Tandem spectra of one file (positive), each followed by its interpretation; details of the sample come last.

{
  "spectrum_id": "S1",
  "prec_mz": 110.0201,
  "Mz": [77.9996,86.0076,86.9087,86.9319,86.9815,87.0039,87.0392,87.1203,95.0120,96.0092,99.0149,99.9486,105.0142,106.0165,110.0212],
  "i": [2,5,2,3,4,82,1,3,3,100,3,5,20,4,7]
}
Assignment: Likely magnesium adduct ion: MgC2H4N3O+. This scan alone may not settle the call. Confidence 0.90. Eluted at 637 s.

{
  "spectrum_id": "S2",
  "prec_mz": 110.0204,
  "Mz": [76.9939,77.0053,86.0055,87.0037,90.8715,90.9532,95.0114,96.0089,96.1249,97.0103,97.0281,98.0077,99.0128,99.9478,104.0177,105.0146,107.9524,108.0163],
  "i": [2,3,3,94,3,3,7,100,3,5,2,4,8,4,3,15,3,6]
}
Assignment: Likely magnesium adduct ion: MgC2H4N3O+. This scan alone may not settle the call. Confidence 0.90. Eluted at 639 s.

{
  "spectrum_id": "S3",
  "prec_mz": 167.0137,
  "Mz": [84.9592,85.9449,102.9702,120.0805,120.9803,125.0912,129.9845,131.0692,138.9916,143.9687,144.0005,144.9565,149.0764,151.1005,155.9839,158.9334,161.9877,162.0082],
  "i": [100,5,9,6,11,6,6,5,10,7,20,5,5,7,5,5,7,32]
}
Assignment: Reads as inorganic or metal-containing ion. Confidence 0.80. Eluted at 633 s.

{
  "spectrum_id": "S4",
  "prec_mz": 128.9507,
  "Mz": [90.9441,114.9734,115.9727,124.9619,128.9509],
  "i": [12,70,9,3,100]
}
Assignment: Tentative composition C2H3Cl2O2+. This scan alone may not settle the call. Eluted at 648 s.

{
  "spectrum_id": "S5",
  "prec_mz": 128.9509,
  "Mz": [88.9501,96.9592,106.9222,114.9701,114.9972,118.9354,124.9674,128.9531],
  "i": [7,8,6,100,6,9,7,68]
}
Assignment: Likely iron adduct ion: FeC2H3NO2+. Confidence 0.97. Eluted at 639 s.

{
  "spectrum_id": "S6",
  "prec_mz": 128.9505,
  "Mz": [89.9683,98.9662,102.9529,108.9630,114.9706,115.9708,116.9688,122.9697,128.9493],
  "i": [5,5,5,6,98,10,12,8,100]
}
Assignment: Composition C2H3Cl2O2+; not identified further. This scan alone may not settle the call. Some main peaks are unassigned, so the spectrum may be mixed. Eluted at 639 s.

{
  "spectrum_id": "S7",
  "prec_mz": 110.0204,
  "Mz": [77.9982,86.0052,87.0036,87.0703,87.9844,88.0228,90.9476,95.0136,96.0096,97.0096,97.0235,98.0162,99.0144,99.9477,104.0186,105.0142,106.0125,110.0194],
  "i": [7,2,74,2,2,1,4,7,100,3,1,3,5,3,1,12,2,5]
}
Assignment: Likely magnesium adduct ion: MgC2H4N3O+. This scan alone may not settle the call. Confidence 0.90. Eluted at 633 s.

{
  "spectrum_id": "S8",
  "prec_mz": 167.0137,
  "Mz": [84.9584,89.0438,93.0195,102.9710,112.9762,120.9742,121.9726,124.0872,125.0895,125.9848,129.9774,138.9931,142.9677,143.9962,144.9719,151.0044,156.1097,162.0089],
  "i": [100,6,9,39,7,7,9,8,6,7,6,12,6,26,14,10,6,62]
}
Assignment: Likely calcium adduct ion: CaC5H7N2O2+. This scan alone may not settle the call. Confidence 0.77. Eluted at 637 s.

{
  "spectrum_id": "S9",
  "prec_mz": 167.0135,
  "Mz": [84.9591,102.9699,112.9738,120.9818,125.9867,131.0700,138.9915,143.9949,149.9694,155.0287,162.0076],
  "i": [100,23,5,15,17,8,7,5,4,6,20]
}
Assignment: Reads as inorganic or metal-containing ion. Confidence 0.80. Eluted at 639 s.

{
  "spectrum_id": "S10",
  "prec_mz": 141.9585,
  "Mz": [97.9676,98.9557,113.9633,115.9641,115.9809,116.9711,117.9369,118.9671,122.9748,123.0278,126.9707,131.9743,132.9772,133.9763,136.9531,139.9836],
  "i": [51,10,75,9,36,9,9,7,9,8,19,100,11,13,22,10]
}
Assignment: Reads as inorganic or metal-containing ion. Confidence 0.80. Eluted at 631 s.

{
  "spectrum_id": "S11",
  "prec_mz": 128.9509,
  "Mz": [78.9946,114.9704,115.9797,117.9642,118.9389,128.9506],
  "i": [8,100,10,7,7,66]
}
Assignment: Tentative composition C2H3Cl2O2+. This scan alone may not settle the call. Some main peaks are unassigned, so the spectrum may be mixed. Eluted at 643 s.

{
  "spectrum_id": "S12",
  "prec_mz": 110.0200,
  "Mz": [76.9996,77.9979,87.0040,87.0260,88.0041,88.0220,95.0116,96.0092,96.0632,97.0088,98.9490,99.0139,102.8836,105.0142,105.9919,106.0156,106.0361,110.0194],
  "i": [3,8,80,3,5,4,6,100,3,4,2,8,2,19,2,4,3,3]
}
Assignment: Likely magnesium adduct ion: MgC2H4N3O+. This scan alone may not settle the call. Confidence 0.90. Eluted at 643 s.

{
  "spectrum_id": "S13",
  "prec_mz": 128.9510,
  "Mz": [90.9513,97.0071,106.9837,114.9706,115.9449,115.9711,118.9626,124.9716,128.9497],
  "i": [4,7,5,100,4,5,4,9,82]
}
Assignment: Composition C2H3Cl2O2+; not identified further. This scan alone may not settle the call. Some main peaks are unassigned, so the spectrum may be mixed. Eluted at 642 s.

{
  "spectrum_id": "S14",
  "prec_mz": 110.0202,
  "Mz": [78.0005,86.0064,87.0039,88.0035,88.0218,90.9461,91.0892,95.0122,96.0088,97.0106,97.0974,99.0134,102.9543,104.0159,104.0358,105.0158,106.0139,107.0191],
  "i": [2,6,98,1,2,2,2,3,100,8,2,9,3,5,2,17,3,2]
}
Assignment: Likely magnesium adduct ion: MgC2H4N3O+. This scan alone may not settle the call. Confidence 0.90. Eluted at 635 s.

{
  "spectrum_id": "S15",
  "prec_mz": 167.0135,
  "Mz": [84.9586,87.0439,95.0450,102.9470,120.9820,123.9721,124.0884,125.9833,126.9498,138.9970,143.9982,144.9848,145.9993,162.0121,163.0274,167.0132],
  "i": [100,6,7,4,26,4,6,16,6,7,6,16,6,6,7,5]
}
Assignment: Reads as inorganic or metal-containing ion. This scan alone may not settle the call. Confidence 0.76. Eluted at 641 s.

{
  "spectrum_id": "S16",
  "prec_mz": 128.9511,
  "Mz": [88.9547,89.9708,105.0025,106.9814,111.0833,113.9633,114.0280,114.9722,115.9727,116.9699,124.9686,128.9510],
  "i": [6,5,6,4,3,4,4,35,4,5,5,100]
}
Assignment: Reads as inorganic or metal-containing ion. Confidence 0.80. Eluted at 646 s.

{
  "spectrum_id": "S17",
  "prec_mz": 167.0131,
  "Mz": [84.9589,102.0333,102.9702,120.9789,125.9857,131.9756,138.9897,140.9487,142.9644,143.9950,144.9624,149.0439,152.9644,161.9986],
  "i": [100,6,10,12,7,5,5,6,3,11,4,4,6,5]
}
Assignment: Reads as inorganic or metal-containing ion. Confidence 0.80. Eluted at 634 s.

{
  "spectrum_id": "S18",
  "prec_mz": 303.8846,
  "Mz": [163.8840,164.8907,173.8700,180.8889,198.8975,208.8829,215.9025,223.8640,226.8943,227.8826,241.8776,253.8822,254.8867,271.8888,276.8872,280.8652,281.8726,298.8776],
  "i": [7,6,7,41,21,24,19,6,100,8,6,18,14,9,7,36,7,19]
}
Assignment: Tentative composition C4H5Cl2KNO6S+. This scan alone may not settle the call. Some main peaks are unassigned, so the spectrum may be mixed. Eluted at 631 s.

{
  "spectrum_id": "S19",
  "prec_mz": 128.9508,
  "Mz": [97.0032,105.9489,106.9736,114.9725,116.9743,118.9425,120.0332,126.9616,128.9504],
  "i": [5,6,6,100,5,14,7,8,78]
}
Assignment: Tentative composition C2H3Cl2O2+. This scan alone may not settle the call. Some main peaks are unassigned, so the spectrum may be mixed. Eluted at 636 s.

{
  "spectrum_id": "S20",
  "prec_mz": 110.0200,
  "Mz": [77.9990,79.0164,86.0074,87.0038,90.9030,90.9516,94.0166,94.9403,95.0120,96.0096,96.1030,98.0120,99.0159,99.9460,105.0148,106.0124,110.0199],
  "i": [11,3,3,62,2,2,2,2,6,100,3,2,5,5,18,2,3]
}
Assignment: Likely magnesium adduct ion: MgC2H4N3O+. This scan alone may not settle the call. Confidence 0.90. Eluted at 641 s.

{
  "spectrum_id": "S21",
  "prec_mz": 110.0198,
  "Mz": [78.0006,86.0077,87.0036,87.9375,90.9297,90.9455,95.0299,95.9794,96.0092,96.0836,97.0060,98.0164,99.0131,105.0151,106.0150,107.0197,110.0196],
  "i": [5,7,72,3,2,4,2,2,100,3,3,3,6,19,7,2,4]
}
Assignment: Likely magnesium adduct ion: MgC2H4N3O+. This scan alone may not settle the call. Confidence 0.90. Eluted at 645 s.

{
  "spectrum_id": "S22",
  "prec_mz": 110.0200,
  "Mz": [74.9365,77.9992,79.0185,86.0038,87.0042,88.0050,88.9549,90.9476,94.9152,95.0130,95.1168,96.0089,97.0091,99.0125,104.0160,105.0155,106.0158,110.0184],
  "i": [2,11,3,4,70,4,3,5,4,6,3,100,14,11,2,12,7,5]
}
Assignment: Likely magnesium adduct ion: MgC2H7O2Na+. This scan alone may not settle the call. Confidence 0.77. Eluted at 632 s.

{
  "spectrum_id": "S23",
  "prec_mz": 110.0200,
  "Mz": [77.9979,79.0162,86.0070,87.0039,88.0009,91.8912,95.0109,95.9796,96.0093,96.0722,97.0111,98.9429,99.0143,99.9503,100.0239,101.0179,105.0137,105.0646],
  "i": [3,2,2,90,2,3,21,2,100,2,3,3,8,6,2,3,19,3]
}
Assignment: Likely magnesium adduct ion: MgC2H4N3O+. This scan alone may not settle the call. Confidence 0.90. Eluted at 632 s.

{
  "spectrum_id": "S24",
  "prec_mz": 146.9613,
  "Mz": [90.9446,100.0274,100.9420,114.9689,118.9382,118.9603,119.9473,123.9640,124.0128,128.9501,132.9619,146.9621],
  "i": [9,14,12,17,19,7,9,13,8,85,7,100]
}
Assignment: Reads as inorganic or metal-containing ion. Confidence 0.80. Eluted at 643 s.

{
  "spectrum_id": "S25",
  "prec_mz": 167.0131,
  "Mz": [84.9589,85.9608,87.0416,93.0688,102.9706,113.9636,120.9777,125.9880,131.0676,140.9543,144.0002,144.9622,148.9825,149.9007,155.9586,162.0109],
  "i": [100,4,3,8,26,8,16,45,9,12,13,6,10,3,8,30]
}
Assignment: Likely manganese adduct ion: MnC6H10NO+. Confidence 0.63. Eluted at 636 s.

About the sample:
Acquired on: maXis
Run type: blank
Title: AMG 500 09202016
Tags: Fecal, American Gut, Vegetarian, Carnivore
